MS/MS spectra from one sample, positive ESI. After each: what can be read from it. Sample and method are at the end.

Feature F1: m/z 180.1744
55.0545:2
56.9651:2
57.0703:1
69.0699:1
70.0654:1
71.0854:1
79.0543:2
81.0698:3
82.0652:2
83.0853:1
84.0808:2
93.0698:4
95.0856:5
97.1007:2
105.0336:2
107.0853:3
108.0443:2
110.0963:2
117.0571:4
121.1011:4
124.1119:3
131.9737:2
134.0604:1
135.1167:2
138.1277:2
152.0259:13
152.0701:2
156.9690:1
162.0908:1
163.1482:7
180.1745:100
Ion C12H22N+, likely [M+H]+ of C12H21N; structure open. Confidence 0.90. Eluted at 13.0 min.
Structure candidates for C12H21N [M+H]+, most likely first: 35% rimantadine, CC(N)C12CC3CC(CC(C3)C1)C2 | 7% Memantine, CC12CC3CC(C)(C1)CC(N)(C3)C2 | 5% 1-[(2R)-2-tricyclo[5.2.1.02,6]decanyl]ethanamine, CC(N)C12CCCC1C1CCC2C1 | 53% other
Assigned peaks: 55.0545 C4H7+ loss of C8H15N | 57.0703 C4H9+ loss of C8H13N | 69.0699 C5H9+ loss of C7H13N | 70.0654 C4H8N+ loss of C8H14 | 71.0854 C5H11+ loss of C7H11N | 79.0543 C6H7+ loss of C6H15N | 81.0698 C6H9+ loss of C6H13N | 82.0652 C5H8N+ loss of C7H14 | 83.0853 C6H11+ loss of C6H11N | 84.0808 C5H10N+ loss of C7H12 | 93.0698 C7H9+ loss of C5H13N | 95.0856 C7H11+ loss of C5H11N | 97.1007 C7H13+ loss of C5H9N | 107.0853 C8H11+ loss of C4H11N | 110.0963 C7H12N+ loss of C5H10 | 121.1011 C9H13+ loss of C3H9N | 124.1119 C8H14N+ loss of C4H8 | 135.1167 C10H15+ loss of C2H7N | 138.1277 C9H16N+ loss of C3H6 | 163.1482 C12H19+ loss of NH3 | 180.1745 C12H22N+ (precursor)

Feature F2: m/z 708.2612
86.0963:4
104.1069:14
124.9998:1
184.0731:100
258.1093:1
By mass alone: 104.1069 C5H14NO+. Candidate ion formulas, none certain: C30H47NO16P+ (100% of fragment height); C35H43NNaO13+ (100% of fragment height). Eluted at 13.2 min.

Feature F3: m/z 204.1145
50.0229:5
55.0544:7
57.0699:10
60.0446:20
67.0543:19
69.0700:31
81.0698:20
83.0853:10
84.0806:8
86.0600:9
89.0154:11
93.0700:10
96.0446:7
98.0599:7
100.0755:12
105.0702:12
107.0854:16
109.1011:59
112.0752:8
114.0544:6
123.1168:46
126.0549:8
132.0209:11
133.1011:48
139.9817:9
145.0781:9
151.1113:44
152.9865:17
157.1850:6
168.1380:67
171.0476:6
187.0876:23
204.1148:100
Best ion formula, uncertain: C10H19ClNO+. Confidence 0.65. Eluted at 12.7 min.
Assigned peaks: 55.0544 C4H7+ loss of C6H12ClNO | 57.0699 C4H9+ loss of C6H10ClNO | 60.0446 C2H6NO+ loss of C8H13Cl | 67.0543 C5H7+ loss of C5H12ClNO | 69.0700 C5H9+ loss of C5H10ClNO | 81.0698 C6H9+ loss of C4H10ClNO | 83.0853 C6H11+ loss of C4H8ClNO | 84.0806 C5H10N+ loss of C5H9ClO | 86.0600 C4H8NO+ loss of C6H11Cl | 89.0154 C4H6Cl+ loss of C6H13NO | 93.0700 C7H9+ loss of C3H10ClNO | 98.0599 C5H8NO+ loss of C5H11Cl | 100.0755 C5H10NO+ loss of C5H9Cl | 105.0702 C8H9+ loss of C2H10ClNO | 107.0854 C8H11+ loss of C2H8ClNO | 109.1011 C8H13+ loss of C2H6ClNO | 112.0752 C6H10NO+ loss of C4H9Cl | 123.1168 C9H15+ loss of CH4ClNO | 132.0209 C5H7ClNO+ loss of C5H12 | 145.0781 C8H14Cl+ loss of C2H5NO | 168.1380 C10H18NO+ loss of HCl | 187.0876 C10H16ClO+ loss of NH3 | 204.1148 C10H19ClNO+ (precursor)

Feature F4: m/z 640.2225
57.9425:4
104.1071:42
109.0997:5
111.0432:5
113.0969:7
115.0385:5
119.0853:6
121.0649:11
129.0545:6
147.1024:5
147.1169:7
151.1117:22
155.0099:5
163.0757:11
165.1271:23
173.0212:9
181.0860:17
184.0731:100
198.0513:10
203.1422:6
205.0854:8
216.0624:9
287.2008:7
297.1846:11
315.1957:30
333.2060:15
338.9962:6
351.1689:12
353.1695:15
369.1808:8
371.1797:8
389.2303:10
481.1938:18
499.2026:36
Precursor loses C2H8NO4P to 499.2026. By mass alone: 165.1271 C11H17O+, 151.1117 C10H15O+, 147.1169 C11H15+, 129.0545 C6H9O3+, 121.0649 C8H9O+, 119.0853 C9H11+, 115.0385 C5H7O3+, 104.1071 C5H14NO+. Eluted at 12.7 min.

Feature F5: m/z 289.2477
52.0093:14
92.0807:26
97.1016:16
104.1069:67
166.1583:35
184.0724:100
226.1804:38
By mass alone: 104.1069 C5H14NO+, 97.1016 C7H13+. Eluted at 13.1 min.

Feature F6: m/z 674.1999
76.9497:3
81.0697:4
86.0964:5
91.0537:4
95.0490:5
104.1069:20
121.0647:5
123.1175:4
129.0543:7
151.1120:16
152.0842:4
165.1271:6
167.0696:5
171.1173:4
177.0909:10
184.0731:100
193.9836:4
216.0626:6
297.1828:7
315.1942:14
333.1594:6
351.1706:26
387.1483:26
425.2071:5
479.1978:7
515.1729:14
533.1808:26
Precursor loses C2H8NO4P to 533.1808. By mass alone: 165.1271 C11H17O+, 151.1120 C10H15O+, 129.0543 C6H9O3+, 121.0647 C8H9O+, 104.1069 C5H14NO+, 95.0490 C6H7O+, 86.0964 C5H12N+. Eluted at 12.7 min.

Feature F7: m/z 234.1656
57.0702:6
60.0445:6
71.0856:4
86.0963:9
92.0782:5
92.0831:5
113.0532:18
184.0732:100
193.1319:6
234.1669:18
By mass alone: 57.0702 C4H9+. Eluted at 13.2 min.

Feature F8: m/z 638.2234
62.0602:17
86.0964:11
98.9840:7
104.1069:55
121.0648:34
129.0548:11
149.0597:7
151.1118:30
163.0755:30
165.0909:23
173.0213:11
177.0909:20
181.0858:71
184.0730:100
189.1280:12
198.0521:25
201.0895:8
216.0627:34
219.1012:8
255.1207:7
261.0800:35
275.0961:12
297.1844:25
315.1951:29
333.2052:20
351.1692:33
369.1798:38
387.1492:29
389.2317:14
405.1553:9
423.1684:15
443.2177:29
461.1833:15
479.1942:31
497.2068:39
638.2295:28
Precursor loses C2H8NO4P to 497.2068. By mass alone: 151.1118 C10H15O+, 129.0548 C6H9O3+, 121.0648 C8H9O+, 104.1069 C5H14NO+, 86.0964 C5H12N+, 62.0602 C2H8NO+. Eluted at 13.2 min.

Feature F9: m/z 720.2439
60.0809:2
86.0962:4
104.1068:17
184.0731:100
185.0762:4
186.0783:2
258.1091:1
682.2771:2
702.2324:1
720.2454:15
By mass alone: 104.1068 C5H14NO+. Eluted at 13.1 min.

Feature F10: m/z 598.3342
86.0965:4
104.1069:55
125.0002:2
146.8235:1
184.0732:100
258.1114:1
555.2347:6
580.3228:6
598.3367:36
Candidate ion formulas, none certain: C27H53NO11P+ (88% of fragment height); C32H49NNaO8+ (88% of fragment height); C29H53KNO9+ (88% of fragment height). Top candidate: [M+H]+ of C27H52NO11P. Assuming C27H53NO11P+: assigned ions: 580.3228 C27H51NO10P+, 184.0732 C5H15NO4P+, 104.1069 C5H14NO+. Eluted at 13.0 min.

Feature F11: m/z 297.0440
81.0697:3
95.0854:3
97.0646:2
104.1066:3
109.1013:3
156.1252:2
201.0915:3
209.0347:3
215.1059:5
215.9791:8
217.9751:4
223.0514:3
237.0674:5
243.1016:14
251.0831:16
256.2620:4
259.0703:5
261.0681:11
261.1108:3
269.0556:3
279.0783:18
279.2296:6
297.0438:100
Precursor loses HCl to 261.0681. By mass alone: 97.0646 C6H9O+, 95.0854 C7H11+, 81.0697 C6H9+. Eluted at 13.2 min.

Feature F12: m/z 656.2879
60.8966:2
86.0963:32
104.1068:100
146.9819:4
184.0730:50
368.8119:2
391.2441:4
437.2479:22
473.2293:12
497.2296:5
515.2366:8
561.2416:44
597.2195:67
By mass alone: 104.1068 C5H14NO+, 86.0963 C5H12N+. Eluted at 13.2 min.

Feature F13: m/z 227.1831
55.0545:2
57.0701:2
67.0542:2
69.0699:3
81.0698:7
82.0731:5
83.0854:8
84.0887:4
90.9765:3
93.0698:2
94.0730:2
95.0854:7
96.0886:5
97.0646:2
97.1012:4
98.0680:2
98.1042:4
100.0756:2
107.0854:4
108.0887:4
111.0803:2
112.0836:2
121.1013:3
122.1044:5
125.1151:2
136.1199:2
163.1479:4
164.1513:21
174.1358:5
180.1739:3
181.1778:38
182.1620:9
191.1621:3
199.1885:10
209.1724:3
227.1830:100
Ion formula C13H24NO2+; adduct and structure open. The selected precursor is its M+1 isotope peak. Eluted at 13.1 min.

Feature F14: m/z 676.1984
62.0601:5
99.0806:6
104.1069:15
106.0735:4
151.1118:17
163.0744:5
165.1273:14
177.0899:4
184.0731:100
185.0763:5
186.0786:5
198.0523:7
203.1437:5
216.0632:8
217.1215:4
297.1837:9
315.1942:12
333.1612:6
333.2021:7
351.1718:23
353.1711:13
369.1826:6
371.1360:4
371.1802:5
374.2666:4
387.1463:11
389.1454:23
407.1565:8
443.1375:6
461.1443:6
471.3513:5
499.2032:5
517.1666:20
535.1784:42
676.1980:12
Precursor loses C2H8NO4P to 535.1784. By mass alone: 165.1273 C11H17O+, 151.1118 C10H15O+, 104.1069 C5H14NO+, 99.0806 C6H11O+, 62.0601 C2H8NO+. Candidate ion formulas, none certain: C33H35NNaO13+ (100% of fragment height). Eluted at 13.0 min.

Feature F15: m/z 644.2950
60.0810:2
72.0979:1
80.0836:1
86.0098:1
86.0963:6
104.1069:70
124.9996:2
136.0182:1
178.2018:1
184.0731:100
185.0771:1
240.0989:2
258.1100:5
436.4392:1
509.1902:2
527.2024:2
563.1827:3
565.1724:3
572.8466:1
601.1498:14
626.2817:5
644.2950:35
By mass alone: 104.1069 C5H14NO+, 86.0963 C5H12N+. Eluted at 12.8 min.

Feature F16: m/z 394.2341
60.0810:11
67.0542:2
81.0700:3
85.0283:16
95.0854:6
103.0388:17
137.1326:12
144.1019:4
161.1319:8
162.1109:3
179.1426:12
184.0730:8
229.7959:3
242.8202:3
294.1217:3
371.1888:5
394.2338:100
By mass alone: 161.1319 C12H17+, 144.1019 C7H14NO2+, 137.1326 C10H17+, 103.0388 C4H7O3+, 95.0854 C7H11+, 85.0283 C4H5O2+, 81.0700 C6H9+, 67.0542 C5H7+, 60.0810 C3H10N+. Candidate ion formulas, none certain: C18H37NO6P+ (82% of fragment height). Eluted at 13.2 min.

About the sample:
Source: Homo sapiens
Preparation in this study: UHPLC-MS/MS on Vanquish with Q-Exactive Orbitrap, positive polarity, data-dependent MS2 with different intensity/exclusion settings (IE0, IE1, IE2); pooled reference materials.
Sample: method: LC-MS/MS positive, data-dependent MS2 setting IE2; material: serum (reference material SRM 971)
Data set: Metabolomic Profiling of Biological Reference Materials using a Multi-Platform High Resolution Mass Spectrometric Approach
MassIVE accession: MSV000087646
